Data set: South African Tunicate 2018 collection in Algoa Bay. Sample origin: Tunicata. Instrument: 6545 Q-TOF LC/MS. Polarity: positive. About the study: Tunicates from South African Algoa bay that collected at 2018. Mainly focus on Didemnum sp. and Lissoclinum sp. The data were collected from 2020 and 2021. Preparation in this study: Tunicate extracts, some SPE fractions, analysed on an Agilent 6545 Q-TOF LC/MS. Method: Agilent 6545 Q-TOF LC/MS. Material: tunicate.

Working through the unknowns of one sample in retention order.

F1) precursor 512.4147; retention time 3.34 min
intense | 71.0846 [C5H11+] 57.0700 [C4H9+]
moderate | 189.0397 169.9138 117.0896 83.0857 [C6H11+]
Call: Tentative composition C26H58NO8+.
Ranked candidates for C26H54O8 [M+NH4]+: Dodecylheptaglycol, CCCCCCCCCCCCOCCOCCOCCOCCOCCOCCOCCO 0.43 | something else 0.57

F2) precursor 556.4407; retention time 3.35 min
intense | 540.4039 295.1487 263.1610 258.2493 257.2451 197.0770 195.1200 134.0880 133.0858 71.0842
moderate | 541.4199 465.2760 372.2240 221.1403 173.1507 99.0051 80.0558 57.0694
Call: The ion is C28H62NO9+.

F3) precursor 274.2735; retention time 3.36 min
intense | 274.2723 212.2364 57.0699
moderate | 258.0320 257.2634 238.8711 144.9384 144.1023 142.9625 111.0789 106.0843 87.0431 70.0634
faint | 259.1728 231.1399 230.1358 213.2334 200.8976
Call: Likely formula C16H35NO2 ([M+H]+, ion C16H36NO2+).

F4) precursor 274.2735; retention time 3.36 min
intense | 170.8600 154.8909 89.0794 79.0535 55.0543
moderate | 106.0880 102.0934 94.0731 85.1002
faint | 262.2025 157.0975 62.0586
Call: Tentative composition C16H36NO2+. Much of the strong signal is not assigned to this ion.

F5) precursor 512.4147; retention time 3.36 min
intense | 133.0853 [C6H13O3+] 89.0596 [C4H9O2+]
moderate | 495.3839 471.1255 177.1121 [C8H17O4+] 90.0623 73.0643 [C4H9O+]
faint | 496.3895 451.7622 363.3112 [C20H43O5+] 270.2773 254.1435 221.1411 197.0751 117.0881 101.1153 85.1008 [C6H13+]
Call: Likely formula C26H54O8 ([M+NH4]+, ion C26H58NO8+).
Ranked candidates for C26H54O8 [M+NH4]+: Dodecylheptaglycol, CCCCCCCCCCCCOCCOCCOCCOCCOCCOCCOCCO 0.38 | something else 0.62

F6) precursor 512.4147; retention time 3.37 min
intense | 89.0591 [C4H9O2+]
moderate | 267.1154 85.1006 [C6H13+] 57.0697 [C4H9+]
faint | 414.7373 133.0870 96.9393 73.0663
Call: Likely formula C26H54O8 ([M+NH4]+, ion C26H58NO8+). Likely class: Organooxygen compounds.
Ranked candidates for C26H54O8 [M+NH4]+: Dodecylheptaglycol, CCCCCCCCCCCCOCCOCCOCCOCCOCCOCCOCCO 0.53 | something else 0.47

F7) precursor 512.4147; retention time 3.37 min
intense | 84.9594 71.0846 [C5H11+] 57.0701 [C4H9+] 55.0550 [C4H7+]
moderate | 407.1149 136.0179
faint | 259.8669
Call: Tentative composition C30H58NO3S+.
Ranked candidates for C30H54O3S [M+NH4]+: 2-tetracosylbenzenesulfonic acid, CCCCCCCCCCCCCCCCCCCCCCCCc1ccccc1S(=O)(=O)O 0.08 | 2,3-didodecylbenzenesulfonic acid, CCCCCCCCCCCCc1cccc(S(=O)(=O)O)c1CCCCCCCCCCCC 0.04 | something else 0.88

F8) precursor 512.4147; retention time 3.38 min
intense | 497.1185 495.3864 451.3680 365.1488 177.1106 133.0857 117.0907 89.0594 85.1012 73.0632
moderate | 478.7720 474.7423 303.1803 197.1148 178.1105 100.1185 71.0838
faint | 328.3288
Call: Likely formula C26H54O8 ([M+NH4]+, ion C26H58NO8+).

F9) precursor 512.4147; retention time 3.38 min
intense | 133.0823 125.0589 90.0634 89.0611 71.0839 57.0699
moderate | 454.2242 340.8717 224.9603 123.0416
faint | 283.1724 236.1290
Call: Likely formula C26H54O8 ([M+NH4]+, ion C26H58NO8+).

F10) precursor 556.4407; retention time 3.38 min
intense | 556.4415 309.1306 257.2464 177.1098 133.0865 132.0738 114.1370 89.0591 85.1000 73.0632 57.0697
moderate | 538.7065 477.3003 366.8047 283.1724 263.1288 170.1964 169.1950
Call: Likely formula C28H58O9 ([M+NH4]+, ion C28H62NO9+).

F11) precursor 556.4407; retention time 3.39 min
intense | 89.0590 [C4H9O2+] 57.0695 [C4H9+]
moderate | 210.9309 69.0318
faint | 453.7357 448.7184 352.7916 173.9723
Call: Tentatively Octaethylene glycol monododecyl ether, CCCCCCCCCCCCOCCOCCOCCOCCOCCOCCOCCOCCO or a related isomer (C28H58O9, [M+NH4]+). Likely class: Organooxygen compounds. A better scan would help confirm this.
Ranked candidates for C28H58O9 [M+NH4]+: Octaethylene glycol monododecyl ether, CCCCCCCCCCCCOCCOCCOCCOCCOCCOCCOCCOCCO 0.60 | CC(C)CC(C)CC(CC(C)C)OCCOCCOCCOCCOCCOCCOCCOCCO 0.03 | something else 0.37

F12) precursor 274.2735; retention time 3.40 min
intense | 106.0848 92.0559 70.0648 [C4H8N+] 67.0543 [C5H7+] 57.0701 [C4H9+]
moderate | 172.0973 162.9039 154.8885 154.1197 98.0961 [C6H12N+] 88.0751 [C4H10NO+] 79.0528 71.0871 71.0691 58.0639
faint | 59.0492 [C3H7O+]
Call: Likely formula C16H35NO2 ([M+H]+, ion C16H36NO2+). Likely class: Fatty Acyls.
Ranked candidates: Lauryldiethanolamine, CCCCCCCCCCCCN(CCO)CCO as [M+H]+ 0.44 | Palmitic acid, CCCCCCCCCCCCCCCC(=O)O as [M+NH4]+ 0.11 | something else 0.45

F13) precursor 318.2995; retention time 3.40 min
intense | 318.2988 [C18H40NO3+ (precursor)] 256.2624 [C16H34NO+ (loss of C2H6O2)]
moderate | 257.2658 185.0931 103.0928 102.0905 [C5H12NO+]
faint | 301.8315 284.8448 219.9492 217.1449 212.1489 197.9837 151.1158 146.1168 [C7H16NO2+] 89.0560 88.0756 [C4H10NO+] 71.0718 57.0686
Call: Tentative composition C18H40NO3+.

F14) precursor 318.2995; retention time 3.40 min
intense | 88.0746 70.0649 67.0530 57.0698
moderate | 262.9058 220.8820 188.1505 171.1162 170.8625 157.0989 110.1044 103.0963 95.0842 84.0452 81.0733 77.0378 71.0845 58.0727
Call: The ion is C18H40NO3+.

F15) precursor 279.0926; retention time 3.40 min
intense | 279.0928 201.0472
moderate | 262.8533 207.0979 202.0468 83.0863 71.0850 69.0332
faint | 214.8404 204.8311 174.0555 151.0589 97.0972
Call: [M+H]+ of C18H15OP: Triphenylphosphine oxide, O=P(c1ccccc1)(c1ccccc1)c1ccccc1.

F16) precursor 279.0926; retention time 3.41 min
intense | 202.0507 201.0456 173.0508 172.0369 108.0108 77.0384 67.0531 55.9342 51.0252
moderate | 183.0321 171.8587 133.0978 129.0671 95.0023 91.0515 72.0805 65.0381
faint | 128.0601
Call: [M+H]+ of C18H15OP; best candidate, uncertain: Triphenylphosphine oxide, O=P(c1ccccc1)(c1ccccc1)c1ccccc1. Much of the strong signal is not assigned to this ion.

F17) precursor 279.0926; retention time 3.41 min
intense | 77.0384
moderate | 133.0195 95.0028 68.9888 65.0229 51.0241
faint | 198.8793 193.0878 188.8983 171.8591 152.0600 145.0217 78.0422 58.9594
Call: The ion is C18H16OP+. A better scan would help confirm this.

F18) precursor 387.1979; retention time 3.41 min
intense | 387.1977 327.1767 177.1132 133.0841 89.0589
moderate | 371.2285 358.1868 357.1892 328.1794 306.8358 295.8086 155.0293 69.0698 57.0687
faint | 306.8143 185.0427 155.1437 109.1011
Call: Losses from the precursor: C2H4O2 to 327.1767. Fragments with one fitting formula: 155.1437 C10H19O+, 109.1011 C8H13+, 89.0589 C4H9O2+, 69.0698 C5H9+. Commonly read as 89.0589 (polyethylene glycol unit), though other structures fit.

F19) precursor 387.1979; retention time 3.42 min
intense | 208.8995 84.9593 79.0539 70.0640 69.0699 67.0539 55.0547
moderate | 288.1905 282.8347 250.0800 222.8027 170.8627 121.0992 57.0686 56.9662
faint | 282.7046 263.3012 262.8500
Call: Fragments with one fitting formula: 79.0539 C6H7+, 69.0699 C5H9+, 67.0539 C5H7+, 55.0547 C4H7+.

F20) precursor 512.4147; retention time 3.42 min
intense | 133.0842 89.0598 [C4H9O2+]
moderate | 222.1398 135.0877 85.1006 [C6H13+] 71.0840
faint | 496.7926 496.3964 451.3632 [C24H51O7+ (loss of C2H7NO)] 437.0738 355.1928 337.1035 293.1740 291.1526 195.0972 117.0908 [C6H13O2+]
Call: Tentative composition C26H58NO8+.
Ranked candidates for C26H54O8 [M+NH4]+: Dodecylheptaglycol, CCCCCCCCCCCCOCCOCCOCCOCCOCCOCCOCCO 0.38 | something else 0.62

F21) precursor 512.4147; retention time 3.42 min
intense | 89.0586 85.1005 [C6H13+] 57.0702 [C4H9+]
moderate | 231.1839 191.1068 [C12H15O2+] 177.1096 87.0437 [C4H7O2+]
faint | 359.8014 301.0833 133.0848 132.0966
Call: Likely formula C26H54O8 ([M+NH4]+, ion C26H58NO8+).
Ranked candidates for C26H54O8 [M+NH4]+: Dodecylheptaglycol, CCCCCCCCCCCCOCCOCCOCCOCCOCCOCCOCCO 0.43 | something else 0.57

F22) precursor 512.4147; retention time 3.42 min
intense | 57.0694 [C4H9+]
moderate | 162.9833 101.0223 [C4H5O3+] 95.0589 89.0590 [C4H9O2+]
faint | 311.7244 310.8080 69.0678
Call: Tentative composition C26H58NO8+.
Ranked candidates for C26H54O8 [M+NH4]+: Dodecylheptaglycol, CCCCCCCCCCCCOCCOCCOCCOCCOCCOCCOCCO 0.43 | something else 0.57

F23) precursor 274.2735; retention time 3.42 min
intense | 274.2731 [C16H36NO2+ (precursor)] 212.2360 [C14H30N+ (loss of C2H6O2)]
moderate | 256.2634 [C16H34NO+ (loss of H2O)] 177.9301 121.0994 110.0667 106.0861 [C4H12NO2+] 88.0780 71.0853 [C5H11+]
faint | 200.9126 184.9022 182.1042 70.0645 [C4H8N+]
Call: Likely formula C16H35NO2 ([M+H]+, ion C16H36NO2+).
Ranked candidates: Lauryldiethanolamine, CCCCCCCCCCCCN(CCO)CCO as [M+H]+ 0.24 | Palmitic acid, CCCCCCCCCCCCCCCC(=O)O as [M+NH4]+ 0.09 | something else 0.67

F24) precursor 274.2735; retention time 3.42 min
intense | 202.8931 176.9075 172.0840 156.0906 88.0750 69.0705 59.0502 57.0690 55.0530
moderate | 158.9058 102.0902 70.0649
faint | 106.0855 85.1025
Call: Likely formula C16H35NO2 ([M+H]+, ion C16H36NO2+).

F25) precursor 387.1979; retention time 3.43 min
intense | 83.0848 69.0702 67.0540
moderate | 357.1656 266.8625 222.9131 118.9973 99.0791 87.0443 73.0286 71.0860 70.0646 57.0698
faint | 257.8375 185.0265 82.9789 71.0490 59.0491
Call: Fragments with one fitting formula: 87.0443 C4H7O2+, 83.0848 C6H11+, 73.0286 C3H5O2+, 71.0860 C5H11+, 70.0646 C4H8N+, 69.0702 C5H9+, 67.0540 C5H7+, 59.0491 C3H7O+, 57.0698 C4H9+. Commonly read as 70.0646 (proline immonium), though other structures fit.
